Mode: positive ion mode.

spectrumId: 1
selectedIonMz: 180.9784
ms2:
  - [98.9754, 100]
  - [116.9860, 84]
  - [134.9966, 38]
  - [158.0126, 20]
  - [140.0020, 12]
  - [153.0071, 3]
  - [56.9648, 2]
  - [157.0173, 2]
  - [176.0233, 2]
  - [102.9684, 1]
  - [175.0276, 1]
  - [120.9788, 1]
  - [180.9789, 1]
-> Likely inorganic or metal-containing ion.

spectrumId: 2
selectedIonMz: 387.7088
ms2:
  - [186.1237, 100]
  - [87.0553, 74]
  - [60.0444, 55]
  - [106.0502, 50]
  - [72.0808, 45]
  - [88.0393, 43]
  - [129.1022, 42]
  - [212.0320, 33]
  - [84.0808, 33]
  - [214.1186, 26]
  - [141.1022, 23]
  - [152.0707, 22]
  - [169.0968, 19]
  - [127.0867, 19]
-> By mass alone: 169.0968 C8H13N2O2+, 152.0707 C8H10NO2+, 141.1022 C7H13N2O+, 129.1022 C6H13N2O+, 127.0867 C6H11N2O+, 106.0502 C3H8NO3+, 88.0393 C3H6NO2+, 87.0553 C3H7N2O+, 84.0808 C5H10N+, 72.0808 C4H10N+, 60.0444 C2H6NO+.

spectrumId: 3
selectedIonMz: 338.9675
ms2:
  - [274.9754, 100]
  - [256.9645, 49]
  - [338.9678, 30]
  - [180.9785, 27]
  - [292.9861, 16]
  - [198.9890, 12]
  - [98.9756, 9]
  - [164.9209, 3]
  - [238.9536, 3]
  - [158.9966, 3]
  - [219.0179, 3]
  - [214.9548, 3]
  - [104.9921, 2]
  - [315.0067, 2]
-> Likely inorganic or metal-containing ion.

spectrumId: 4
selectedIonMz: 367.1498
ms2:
  - [367.1499, 100, "C17H23N2O7+ (precursor)"]
  - [230.0813, 97, "C13H12NO3+"]
  - [247.1079, 86, "C13H15N2O3+"]
  - [229.0973, 54, "C13H13N2O2+"]
  - [332.1130, 44, "C17H18NO6+ loss of H2O + NH3"]
  - [202.0863, 33, "C12H12NO2+"]
  - [188.0706, 32, "C11H10NO2+"]
  - [144.0808, 29, "C10H10N+"]
  - [350.1234, 25, "C17H20NO7+ loss of NH3"]
  - [156.0808, 24, "C11H10N+"]
  - [258.1125, 22, "C15H16NO3+"]
  - [349.1392, 17, "C17H21N2O6+ loss of H2O"]
  - [331.1287, 17, "C17H19N2O5+ loss of 2 H2O"]
  - [205.0972, 17, "C11H13N2O2+"]
-> [M+H]+ of C17H22N2O7; probably 1-beta-D-Glucopyranosyl-L-tryptophan, NC(Cc1cn(C2OC(CO)C(O)C(O)C2O)c2ccccc12)C(=O)O or a near isomer.
Candidates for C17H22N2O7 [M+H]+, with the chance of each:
Tryptophan 2-C-mannoside, NC(Cc1c(C2OC(CO)C(O)C(O)C2O)[nH]c2ccccc12)C(=O)O (0.30)
O=C(O)C1Cc2c([nH]c3ccccc23)C(C(O)C(O)C(O)C(O)CO)N1 (0.12)
1-beta-D-Glucopyranosyl-L-tryptophan, NC(Cc1cn(C2OC(CO)C(O)C(O)C2O)c2ccccc12)C(=O)O (0.10)
other (0.48)

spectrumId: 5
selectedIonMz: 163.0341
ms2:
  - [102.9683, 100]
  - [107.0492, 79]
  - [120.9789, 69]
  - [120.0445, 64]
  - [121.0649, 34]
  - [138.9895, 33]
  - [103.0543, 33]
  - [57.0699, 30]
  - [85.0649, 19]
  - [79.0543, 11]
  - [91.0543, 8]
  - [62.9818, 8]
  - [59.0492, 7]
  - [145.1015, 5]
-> By mass alone: 103.0543 C8H7+.

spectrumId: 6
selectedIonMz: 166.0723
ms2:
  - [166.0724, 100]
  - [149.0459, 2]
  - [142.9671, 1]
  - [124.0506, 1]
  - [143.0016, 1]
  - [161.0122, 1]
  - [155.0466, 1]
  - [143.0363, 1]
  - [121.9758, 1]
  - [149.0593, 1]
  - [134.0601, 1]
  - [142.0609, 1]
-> [M+H]+ of C6H7N5O; best candidate, uncertain: 7-MeG, Cn1cnc2nc(N)nc(O)c21.

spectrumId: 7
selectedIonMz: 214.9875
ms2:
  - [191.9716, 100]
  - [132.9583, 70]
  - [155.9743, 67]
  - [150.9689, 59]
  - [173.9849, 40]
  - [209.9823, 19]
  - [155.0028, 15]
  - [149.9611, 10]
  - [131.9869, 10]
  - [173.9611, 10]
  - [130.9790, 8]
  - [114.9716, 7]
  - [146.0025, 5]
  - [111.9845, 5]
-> Likely inorganic or metal-containing ion.

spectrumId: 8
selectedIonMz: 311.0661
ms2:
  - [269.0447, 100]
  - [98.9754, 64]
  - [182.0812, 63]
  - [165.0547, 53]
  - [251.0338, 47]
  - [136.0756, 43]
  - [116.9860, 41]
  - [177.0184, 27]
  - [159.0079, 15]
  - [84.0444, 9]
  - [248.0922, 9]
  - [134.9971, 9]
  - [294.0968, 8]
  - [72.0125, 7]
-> By mass alone: 84.0444 C4H6NO+.

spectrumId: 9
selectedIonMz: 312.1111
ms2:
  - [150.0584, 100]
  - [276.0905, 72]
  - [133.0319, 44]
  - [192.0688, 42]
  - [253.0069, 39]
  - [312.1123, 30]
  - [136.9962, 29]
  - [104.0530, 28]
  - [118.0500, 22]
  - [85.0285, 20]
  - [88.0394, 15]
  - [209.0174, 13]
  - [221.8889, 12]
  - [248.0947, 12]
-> Tentative formulas, best first: C11H22NO7S+ (score 0.79, explains 69%). If C11H22NO7S+: fragment formulas: 276.0905 C11H18NO5S+, 248.0947 C10H18NO4S+, 192.0688 C7H14NO3S+, 150.0584 C5H12NO2S+, 133.0319 C5H9O2S+, 118.0500 C4H8NO3+, 104.0530 C4H10NS+, 88.0394 C3H6NO2+, 85.0285 C4H5O2+. Losses from the precursor: 2 H2O to 276.0905, CH2O2 + H2O to 248.0947, C6H10O5 to 150.0584.

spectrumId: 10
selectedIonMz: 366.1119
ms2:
  - [114.0008, 100, "C4H4NOS+"]
  - [208.0282, 63, "C6H10NO5S+"]
  - [208.0427, 30, "C10H10NO2S+"]
  - [278.0340, 29]
  - [226.0389, 24]
  - [250.0392, 24]
  - [160.0429, 17, "C6H10NO2S+"]
  - [70.0652, 15, "C4H8N+"]
  - [349.0857, 15, "C16H17N2O5S+ loss of NH3"]
  - [306.0286, 14]
  - [211.0710, 13, "C9H11N2O4+"]
  - [130.8368, 9]
  - [132.9699, 9, "C2HN2O3S+"]
  - [84.1061, 9]
-> [M+H]+ of C16H19N3O5S; probably Amoxicillin, CC1(C)SC2C(NC(=O)C(N)c3ccc(O)cc3)C(=O)N2C1C(=O)O or a near isomer. Likely class: Peptidomimetics.
Candidates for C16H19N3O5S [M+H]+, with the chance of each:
Amoxicillin, CC1(C)SC2C(NC(=O)C(N)c3ccc(O)cc3)C(=O)N2C1C(=O)O (0.45)
other (0.55)

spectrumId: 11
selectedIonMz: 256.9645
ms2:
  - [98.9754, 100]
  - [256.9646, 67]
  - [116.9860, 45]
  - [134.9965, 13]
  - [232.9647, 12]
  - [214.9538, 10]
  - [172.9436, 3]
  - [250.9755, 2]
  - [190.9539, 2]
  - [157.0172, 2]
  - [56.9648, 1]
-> Likely inorganic or metal-containing ion.

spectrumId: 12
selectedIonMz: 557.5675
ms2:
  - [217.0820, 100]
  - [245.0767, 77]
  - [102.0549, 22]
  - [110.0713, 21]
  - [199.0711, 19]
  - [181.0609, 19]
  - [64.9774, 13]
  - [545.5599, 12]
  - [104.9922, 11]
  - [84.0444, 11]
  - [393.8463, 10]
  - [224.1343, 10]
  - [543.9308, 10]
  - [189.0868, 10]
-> By mass alone: 110.0713 C5H8N3+, 102.0549 C4H8NO2+, 84.0444 C4H6NO+.

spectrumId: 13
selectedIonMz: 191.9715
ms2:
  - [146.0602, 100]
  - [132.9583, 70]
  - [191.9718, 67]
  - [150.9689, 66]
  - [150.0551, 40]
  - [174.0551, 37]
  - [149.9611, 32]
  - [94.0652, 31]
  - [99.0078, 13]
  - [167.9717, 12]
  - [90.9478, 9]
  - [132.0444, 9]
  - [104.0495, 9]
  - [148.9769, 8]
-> Losses from the precursor: C2H2O to 149.9611. By mass alone: 99.0078 C4H3O3+.

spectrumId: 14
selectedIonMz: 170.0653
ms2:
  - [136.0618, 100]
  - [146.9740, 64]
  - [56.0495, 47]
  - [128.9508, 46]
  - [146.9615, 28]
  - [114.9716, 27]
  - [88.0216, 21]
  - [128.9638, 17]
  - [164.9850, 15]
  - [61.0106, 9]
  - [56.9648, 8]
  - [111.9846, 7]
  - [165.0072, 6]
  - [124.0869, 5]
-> By mass alone: 136.0618 C5H6N5+, 56.0495 C3H6N+.

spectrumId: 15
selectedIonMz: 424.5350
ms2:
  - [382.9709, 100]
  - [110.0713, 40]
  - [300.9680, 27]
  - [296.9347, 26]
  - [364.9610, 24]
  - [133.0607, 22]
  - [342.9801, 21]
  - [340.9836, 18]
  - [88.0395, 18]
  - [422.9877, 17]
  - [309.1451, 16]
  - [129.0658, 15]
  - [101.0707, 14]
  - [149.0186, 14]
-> By mass alone: 129.0658 C5H9N2O2+, 110.0713 C5H8N3+, 101.0707 C4H9N2O+, 88.0395 C3H6NO2+.

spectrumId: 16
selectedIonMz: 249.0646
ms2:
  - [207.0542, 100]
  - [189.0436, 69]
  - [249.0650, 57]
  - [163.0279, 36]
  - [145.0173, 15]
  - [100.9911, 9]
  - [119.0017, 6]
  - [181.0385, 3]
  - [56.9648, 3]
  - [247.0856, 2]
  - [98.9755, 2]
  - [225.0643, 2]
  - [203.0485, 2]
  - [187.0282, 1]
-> Losses from the precursor: C2H2O to 207.0542, C2H4O2 to 189.0436.

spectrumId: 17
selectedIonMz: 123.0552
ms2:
  - [123.0552, 100, "C6H7N2O+ (precursor)"]
  - [80.0495, 3, "C5H6N+ loss of HNCO"]
  - [96.0445, 1, "C5H6NO+ loss of HCN"]
-> [M+H]+ of C6H6N2O, probably Nicotinamide, NC(=O)c1cccnc1. Likely class: Pyridines and derivatives.
Candidates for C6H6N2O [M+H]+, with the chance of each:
Nicotinamide, NC(=O)c1cccnc1 (0.89)
Isonicotinamide, NC(=O)c1ccncc1 (0.08)
other (0.03)

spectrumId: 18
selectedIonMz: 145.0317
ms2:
  - [73.0107, 100, "C3H5S+ loss of C3H4O2"]
  - [121.9663, 28]
  - [122.0194, 26]
  - [55.0179, 23, "C3H3O+ loss of C3H6OS"]
  - [145.0321, 22, "C6H9O2S+ (precursor)"]
  - [56.9648, 15]
  - [99.0265, 14, "C5H7S+ loss of CH2O2"]
  - [99.0443, 10, "C5H7O2+ loss of CH2S"]
  - [121.0166, 8]
  - [119.0017, 6]
  - [104.0309, 5]
  - [98.9757, 5]
  - [127.0392, 5]
  - [103.9718, 5]
-> Tentative composition C6H9O2S+.

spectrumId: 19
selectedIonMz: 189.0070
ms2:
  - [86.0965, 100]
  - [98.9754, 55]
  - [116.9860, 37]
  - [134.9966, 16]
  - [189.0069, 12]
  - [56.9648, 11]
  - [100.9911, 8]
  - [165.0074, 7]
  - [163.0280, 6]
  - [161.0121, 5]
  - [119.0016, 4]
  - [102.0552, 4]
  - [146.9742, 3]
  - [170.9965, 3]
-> Losses from the precursor: C5H8O4 to 56.9648.

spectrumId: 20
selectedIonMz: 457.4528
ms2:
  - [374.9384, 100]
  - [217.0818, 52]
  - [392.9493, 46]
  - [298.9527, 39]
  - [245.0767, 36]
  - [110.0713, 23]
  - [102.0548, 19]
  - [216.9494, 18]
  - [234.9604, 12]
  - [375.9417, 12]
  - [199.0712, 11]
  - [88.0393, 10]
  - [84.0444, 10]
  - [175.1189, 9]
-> By mass alone: 110.0713 C5H8N3+, 102.0548 C4H8NO2+, 88.0393 C3H6NO2+, 84.0444 C4H6NO+.

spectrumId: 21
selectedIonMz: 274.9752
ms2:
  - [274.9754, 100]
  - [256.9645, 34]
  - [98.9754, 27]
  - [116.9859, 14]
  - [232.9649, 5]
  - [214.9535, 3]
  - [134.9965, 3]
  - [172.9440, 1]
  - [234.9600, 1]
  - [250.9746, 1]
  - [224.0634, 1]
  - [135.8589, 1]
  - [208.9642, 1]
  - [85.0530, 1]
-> Likely inorganic or metal-containing ion.

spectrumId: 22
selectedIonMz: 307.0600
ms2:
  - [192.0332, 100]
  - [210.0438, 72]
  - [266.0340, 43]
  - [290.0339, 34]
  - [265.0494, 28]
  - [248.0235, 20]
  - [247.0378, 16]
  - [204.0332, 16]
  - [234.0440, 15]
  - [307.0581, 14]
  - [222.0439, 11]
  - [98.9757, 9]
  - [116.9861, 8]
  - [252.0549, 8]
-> Losses from the precursor: NH3 to 290.0339, C2H2O to 265.0494.

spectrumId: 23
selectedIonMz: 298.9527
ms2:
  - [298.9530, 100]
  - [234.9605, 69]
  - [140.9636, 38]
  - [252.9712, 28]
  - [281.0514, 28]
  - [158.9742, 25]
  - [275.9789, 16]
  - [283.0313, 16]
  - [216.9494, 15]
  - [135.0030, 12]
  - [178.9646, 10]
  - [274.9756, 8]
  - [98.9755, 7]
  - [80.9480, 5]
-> Likely inorganic or metal-containing ion.

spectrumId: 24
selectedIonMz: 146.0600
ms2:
  - [146.0601, 100, "C9H8NO+ (precursor)"]
  - [118.0652, 2, "C8H8N+ loss of CO"]
  - [141.0139, 1]
-> Composition C9H8NO+; not identified further. Possibly formed in the source.

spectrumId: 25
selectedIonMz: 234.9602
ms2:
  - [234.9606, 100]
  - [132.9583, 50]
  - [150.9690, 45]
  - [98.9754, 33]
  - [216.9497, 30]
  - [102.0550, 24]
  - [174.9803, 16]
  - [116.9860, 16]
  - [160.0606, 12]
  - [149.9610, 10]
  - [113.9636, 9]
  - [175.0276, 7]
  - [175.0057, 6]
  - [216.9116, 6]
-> Likely inorganic or metal-containing ion.

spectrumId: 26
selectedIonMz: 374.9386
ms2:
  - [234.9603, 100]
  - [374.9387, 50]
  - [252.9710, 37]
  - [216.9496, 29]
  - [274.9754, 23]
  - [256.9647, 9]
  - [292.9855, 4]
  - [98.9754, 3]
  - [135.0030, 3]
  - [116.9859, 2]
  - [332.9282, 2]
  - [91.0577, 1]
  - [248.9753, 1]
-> Likely inorganic or metal-containing ion.

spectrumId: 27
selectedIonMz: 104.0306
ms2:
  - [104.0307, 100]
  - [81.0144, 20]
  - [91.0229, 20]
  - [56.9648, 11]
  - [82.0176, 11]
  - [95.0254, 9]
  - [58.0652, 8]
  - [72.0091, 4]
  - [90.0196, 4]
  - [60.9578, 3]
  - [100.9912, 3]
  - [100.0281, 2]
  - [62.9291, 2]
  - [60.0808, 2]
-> Unknown.

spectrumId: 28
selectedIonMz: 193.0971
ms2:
  - [193.0973, 100, "C10H13N2O2+ (precursor)"]
  - [134.0602, 5, "C8H8NO+ loss of C2H5NO"]
  - [80.0495, 2, "C5H6N+"]
  - [149.0711, 1, "C8H9N2O+ loss of C2H4O"]
  - [118.0654, 1, "C8H8N+ loss of C2H5NO2"]
-> [M+H]+ of C10H12N2O2; best candidate, uncertain: 3-Hydroxycotinine, CN1C(=O)C(O)CC1c1cccnc1. Likely class: Pyridines and derivatives.
Candidates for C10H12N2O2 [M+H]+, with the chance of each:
3-Hydroxycotinine, CN1C(=O)C(O)CC1c1cccnc1 (0.68)
3-hydroxy-1-methyl-5-pyridin-4-ylpyrrolidin-2-one, CN1C(=O)C(O)CC1c1ccncc1 (0.09)
Oxoamide, CNC(=O)CCC(=O)c1cccnc1 (0.04)
other (0.19)

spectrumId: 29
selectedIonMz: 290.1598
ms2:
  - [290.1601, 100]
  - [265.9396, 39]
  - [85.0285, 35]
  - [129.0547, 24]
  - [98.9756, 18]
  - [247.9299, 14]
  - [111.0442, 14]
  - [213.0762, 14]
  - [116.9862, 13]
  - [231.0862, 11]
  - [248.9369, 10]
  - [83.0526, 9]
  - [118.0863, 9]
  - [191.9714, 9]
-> C13H24NO6+; most likely C13H23NO6 as [M+H]+. No structure assigned.
